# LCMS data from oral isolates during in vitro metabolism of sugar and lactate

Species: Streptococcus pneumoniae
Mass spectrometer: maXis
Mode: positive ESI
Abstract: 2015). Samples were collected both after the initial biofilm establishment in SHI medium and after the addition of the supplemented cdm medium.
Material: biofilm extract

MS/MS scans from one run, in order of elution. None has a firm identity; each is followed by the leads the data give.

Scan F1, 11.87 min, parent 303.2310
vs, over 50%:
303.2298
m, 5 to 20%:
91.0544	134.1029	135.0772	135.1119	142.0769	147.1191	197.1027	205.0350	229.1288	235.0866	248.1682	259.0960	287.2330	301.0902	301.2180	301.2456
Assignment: Ion formula probably C20H31O2+. This scan alone may not settle the call.

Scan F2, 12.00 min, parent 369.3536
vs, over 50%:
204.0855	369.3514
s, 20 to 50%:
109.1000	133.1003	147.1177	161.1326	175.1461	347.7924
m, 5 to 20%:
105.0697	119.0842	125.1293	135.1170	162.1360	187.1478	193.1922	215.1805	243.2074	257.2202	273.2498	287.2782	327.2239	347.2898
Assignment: Ion formula probably C27H45+.

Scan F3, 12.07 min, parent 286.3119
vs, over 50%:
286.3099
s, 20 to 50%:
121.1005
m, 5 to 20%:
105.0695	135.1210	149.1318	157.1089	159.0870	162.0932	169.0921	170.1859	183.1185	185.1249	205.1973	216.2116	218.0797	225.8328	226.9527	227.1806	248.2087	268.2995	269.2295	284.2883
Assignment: Ion formula probably C18H40NO+. This scan alone may not settle the call.

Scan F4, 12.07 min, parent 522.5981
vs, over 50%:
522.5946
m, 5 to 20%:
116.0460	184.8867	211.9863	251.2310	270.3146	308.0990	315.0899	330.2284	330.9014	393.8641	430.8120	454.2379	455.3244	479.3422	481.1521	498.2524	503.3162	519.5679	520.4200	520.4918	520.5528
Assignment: Ion formula probably C36H76N+.

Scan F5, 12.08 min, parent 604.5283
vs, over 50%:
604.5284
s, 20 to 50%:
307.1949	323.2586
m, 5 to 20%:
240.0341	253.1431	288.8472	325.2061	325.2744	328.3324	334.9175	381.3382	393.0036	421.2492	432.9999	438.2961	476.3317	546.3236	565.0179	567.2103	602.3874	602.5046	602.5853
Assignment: Composition C36H71NNaO4+; not identified further. This ion alone may not settle the call.

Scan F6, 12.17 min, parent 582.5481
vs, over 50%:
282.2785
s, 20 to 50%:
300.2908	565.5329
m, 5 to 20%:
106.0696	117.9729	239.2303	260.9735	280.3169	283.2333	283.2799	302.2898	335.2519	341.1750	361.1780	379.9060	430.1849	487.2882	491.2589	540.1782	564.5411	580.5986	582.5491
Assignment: Ion formula probably C36H72NO4+. Some main peaks are unassigned, so the spectrum may be mixed.

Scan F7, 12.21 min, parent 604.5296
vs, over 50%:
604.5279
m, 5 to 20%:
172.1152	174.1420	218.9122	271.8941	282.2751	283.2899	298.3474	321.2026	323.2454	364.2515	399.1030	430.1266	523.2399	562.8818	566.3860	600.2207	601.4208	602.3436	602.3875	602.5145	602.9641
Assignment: Composition C36H71NNaO4+; not identified further. This ion alone may not settle the call.

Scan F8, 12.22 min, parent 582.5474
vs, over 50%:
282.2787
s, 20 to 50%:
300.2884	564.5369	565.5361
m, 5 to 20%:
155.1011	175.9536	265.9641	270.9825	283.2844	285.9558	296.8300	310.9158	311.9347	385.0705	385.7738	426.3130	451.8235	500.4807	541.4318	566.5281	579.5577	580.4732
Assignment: Likely the lipid Cer 36:1;O3 (C36H71NO4, [M+H]+). Confidence 0.72.
Peak formulas, by exact mass: 564.5369 = C36H70NO3+ (loss of H2O); 500.4807 = C34H62NO+ (loss of C2H10O3); 300.2884 = C18H38NO2+; 282.2787 = C18H36NO+

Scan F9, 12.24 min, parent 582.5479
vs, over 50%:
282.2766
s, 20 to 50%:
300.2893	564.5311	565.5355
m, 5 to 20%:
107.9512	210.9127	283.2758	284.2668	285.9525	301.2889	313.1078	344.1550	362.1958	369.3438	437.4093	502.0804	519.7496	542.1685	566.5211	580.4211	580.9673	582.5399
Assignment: Likely the lipid Cer 36:1;O3 (C36H71NO4, [M+H]+). Confidence 0.75.
Peak formulas, by exact mass: 582.5399 = precursor; 564.5311 = C36H70NO3+ (loss of H2O); 301.2889 = C22H37+; 300.2893 = C18H38NO2+; 282.2766 = C18H36NO+

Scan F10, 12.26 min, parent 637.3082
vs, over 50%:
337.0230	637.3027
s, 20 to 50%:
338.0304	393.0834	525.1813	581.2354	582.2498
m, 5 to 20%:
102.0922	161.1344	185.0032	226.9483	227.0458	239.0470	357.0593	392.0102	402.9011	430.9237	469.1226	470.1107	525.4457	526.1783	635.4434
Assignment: Likely formula C33H50O8P2 ([M+H]+, ion C33H51O8P2+). This scan alone may not settle the call. Confidence 0.74.
Candidates for C33H50O8P2 [M+H]+, with the chance of each: 0.35 CC(C)(C)c1ccc(OP2(=O)OCC3(CO2)COP(=O)(Oc2ccc(C(C)(C)C)cc2C(C)(C)C)OC3)c(C(C)(C)C)c1; 0.65 other
Peak formulas, by exact mass: 637.3027 = precursor; 581.2354 = C29H43O8P2+ (loss of C4H8); 525.1813 = C25H35O8P2+; 393.0834 = C15H23O8P2+; 227.0458 = C10H12O4P+; 226.9483 = C4H5O7P2+

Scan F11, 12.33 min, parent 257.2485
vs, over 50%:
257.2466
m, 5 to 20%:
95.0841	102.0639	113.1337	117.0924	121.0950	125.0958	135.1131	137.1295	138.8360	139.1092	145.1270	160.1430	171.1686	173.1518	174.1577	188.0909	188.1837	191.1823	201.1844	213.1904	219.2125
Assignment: Ion formula probably C16H33O2+.

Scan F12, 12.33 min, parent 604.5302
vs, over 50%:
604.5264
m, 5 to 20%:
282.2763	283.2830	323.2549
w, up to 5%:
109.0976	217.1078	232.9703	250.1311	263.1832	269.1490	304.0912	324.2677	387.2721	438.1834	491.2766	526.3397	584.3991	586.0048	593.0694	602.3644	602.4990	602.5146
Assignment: Composition C36H71NNaO4+; not identified further. This ion alone may not settle the call.

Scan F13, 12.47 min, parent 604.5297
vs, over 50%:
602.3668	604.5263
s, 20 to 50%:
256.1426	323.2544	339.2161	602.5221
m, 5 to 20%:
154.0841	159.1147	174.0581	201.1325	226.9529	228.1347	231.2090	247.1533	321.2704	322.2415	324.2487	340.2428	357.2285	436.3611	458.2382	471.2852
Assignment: Ion formula probably C36H71NNaO4+. This ion alone may not settle the call.

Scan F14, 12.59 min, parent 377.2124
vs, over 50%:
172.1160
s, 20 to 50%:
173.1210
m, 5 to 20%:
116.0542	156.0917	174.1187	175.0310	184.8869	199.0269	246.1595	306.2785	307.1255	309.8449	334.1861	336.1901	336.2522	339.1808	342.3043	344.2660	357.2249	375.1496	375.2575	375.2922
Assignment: Ion formula probably C18H37N2S3+.

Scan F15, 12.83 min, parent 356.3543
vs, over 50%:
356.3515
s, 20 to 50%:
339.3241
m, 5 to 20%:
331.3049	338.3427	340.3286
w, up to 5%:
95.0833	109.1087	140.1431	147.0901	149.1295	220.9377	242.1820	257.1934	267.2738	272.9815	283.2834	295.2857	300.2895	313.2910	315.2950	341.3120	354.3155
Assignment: Likely formula C22H45NO2 ([M+H]+, ion C22H46NO2+).

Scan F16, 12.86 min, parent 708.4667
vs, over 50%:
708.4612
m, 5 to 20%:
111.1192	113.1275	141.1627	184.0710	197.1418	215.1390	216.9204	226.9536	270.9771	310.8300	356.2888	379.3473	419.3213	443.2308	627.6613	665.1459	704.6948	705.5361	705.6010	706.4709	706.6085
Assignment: Ion formula probably C39H67NO8P+. This scan alone may not settle the call.

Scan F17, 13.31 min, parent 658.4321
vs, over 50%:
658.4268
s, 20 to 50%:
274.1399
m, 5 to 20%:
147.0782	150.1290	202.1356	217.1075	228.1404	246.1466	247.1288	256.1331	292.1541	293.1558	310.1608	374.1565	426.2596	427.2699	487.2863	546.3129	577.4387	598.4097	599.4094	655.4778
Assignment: Precursor loses C2H4O2 to 598.4097. By mass alone: 150.1290 C10H16N+.

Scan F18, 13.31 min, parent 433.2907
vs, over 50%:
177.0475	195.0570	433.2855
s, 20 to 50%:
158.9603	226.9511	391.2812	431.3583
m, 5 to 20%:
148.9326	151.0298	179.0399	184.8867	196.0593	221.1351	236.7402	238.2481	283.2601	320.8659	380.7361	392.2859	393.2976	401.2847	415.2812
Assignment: Likely formula C25H40N2O2S ([M+H]+, ion C25H41N2O2S+). Likely class: Benzothiazoles. This scan alone may not settle the call. Confidence 0.92.
Candidates for C25H40N2O2S [M+H]+, with the chance of each: 0.11 CCCCCCCCCCCCCCCC(=O)OCCNc1nc2ccccc2s1 (in silico); 0.89 other
Peak formulas, by exact mass: 433.2855 = precursor; 415.2812 = C25H39N2OS+ (loss of H2O); 391.2812 = C23H39N2OS+ (loss of C2H2O); 283.2601 = C18H35O2+; 221.1351 = C14H21S+; 177.0475 = C9H9N2S+

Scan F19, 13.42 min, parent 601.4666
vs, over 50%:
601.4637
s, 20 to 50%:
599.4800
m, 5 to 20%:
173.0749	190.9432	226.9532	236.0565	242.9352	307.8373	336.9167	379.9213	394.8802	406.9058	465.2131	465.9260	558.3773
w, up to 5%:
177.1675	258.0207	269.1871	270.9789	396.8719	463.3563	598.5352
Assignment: Not annotated.

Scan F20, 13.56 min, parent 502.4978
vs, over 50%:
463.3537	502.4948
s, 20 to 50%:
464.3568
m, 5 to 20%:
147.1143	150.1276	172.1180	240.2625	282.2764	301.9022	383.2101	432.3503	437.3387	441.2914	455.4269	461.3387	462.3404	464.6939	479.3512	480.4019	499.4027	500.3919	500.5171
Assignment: Ion formula probably C32H65NNaO+. This ion alone may not settle the call. Some main peaks are unassigned, so the spectrum may be mixed.

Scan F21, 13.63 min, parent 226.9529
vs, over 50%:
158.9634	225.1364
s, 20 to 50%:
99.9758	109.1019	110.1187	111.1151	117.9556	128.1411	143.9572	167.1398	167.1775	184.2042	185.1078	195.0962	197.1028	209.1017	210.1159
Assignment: Unknown.

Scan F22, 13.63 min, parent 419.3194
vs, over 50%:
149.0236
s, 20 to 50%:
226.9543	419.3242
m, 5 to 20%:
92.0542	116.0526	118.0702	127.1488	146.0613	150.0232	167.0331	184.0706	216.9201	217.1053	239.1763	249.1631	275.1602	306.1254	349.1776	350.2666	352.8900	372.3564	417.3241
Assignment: Likely formula C26H42O4 ([M+H]+, ion C26H43O4+). Likely class: Benzene and substituted derivatives. Confidence 0.82.
Candidates for C26H42O4 [M+H]+, with the chance of each: 0.10 Diisononyl phthalate, CC(C)CCCCCCOC(=O)c1ccccc1C(=O)OCCCCCCC(C)C; 0.07 Dinonyl phthalate, CCCCCCCCCOC(=O)c1ccccc1C(=O)OCCCCCCCCC; 0.05 Di(2-nonyl) phthalate, CCCCCCCC(C)OC(=O)c1ccccc1C(=O)OC(C)CCCCCCC; 0.03 Octyl decyl phthalate, CCCCCCCCCCOC(=O)c1ccccc1C(=O)OCCCCCCCC; 0.75 other
Peak formulas, by exact mass: 167.0331 = C8H7O4+; 149.0236 = C8H5O3+; 127.1488 = C9H19+
